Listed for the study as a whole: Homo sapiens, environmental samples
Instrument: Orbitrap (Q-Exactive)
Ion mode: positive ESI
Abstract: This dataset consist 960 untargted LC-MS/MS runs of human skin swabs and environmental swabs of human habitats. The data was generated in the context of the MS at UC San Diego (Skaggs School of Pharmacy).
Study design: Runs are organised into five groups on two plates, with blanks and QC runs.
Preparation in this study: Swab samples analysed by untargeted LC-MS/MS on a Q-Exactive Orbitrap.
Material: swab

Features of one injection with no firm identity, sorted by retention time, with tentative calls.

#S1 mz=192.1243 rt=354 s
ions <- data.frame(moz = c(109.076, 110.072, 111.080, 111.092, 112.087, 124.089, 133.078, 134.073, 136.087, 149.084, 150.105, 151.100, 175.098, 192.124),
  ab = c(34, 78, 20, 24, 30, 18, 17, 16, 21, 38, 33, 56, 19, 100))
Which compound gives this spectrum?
Composition C9H14N5+; not identified further. This scan alone may not settle the call. Estimated probability 0.98.
Fragment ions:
- 109.076 = C6H9N2+ (loss of C3H5N3)
- 110.072 = C5H8N3+ (loss of C4H6N2)
- 111.092 = C6H11N2+ (loss of C3H3N3)
- 112.087 = C5H10N3+ (loss of C4H4N2)
- 136.087 = C7H10N3+ (loss of C2H4N2)
- 175.098 = C9H11N4+ (loss of NH3)
- 192.124 = precursor

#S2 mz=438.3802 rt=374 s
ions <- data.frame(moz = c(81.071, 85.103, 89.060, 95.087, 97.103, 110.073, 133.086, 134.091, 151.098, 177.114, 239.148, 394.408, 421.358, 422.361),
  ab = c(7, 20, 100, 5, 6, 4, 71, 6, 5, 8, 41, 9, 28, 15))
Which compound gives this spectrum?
Likely formula C23H48O6 ([M+NH4]+, ion C23H52NO6+). This scan alone may not settle the call. Estimated probability 0.73.
Ranked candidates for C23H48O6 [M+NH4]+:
- 2-[2-[2-[2-(2-tridecoxyethoxy)ethoxy]ethoxy]ethoxy]ethanol, CCCCCCCCCCCCCOCCOCCOCCOCCOCCO 30%
- none of these 70%
Fragment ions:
- 239.148 = C10H23O6+

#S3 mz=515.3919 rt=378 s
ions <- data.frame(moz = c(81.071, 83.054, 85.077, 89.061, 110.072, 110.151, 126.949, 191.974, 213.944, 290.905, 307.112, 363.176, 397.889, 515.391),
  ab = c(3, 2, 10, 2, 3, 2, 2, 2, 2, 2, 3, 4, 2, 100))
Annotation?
Composition C27H56NaO7+; not identified further. This ion alone may not settle the call.

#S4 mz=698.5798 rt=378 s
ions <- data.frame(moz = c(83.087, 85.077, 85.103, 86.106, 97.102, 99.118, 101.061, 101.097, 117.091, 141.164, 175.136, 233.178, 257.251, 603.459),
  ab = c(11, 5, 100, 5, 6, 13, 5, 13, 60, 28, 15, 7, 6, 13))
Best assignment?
Best ion formula, uncertain: C37H80NO10+. This scan alone may not settle the call.

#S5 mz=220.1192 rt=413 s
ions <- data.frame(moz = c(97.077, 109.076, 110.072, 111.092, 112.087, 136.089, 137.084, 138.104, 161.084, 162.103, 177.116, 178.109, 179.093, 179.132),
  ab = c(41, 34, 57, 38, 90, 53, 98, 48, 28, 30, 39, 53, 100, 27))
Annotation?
Best ion formula, uncertain: C10H14N5O+. Estimated probability 0.69.
Fragment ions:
- 109.076 = C6H9N2+
- 110.072 = C5H8N3+
- 111.092 = C6H11N2+
- 112.087 = C5H10N3+
- 137.084 = C8H11NO+•
- 162.103 = C9H12N3+ (loss of CH2N2O)
- 178.109 = C8H12N5+ (loss of C2H2O)
- 179.093 = C8H11N4O+ (loss of C2H3N)
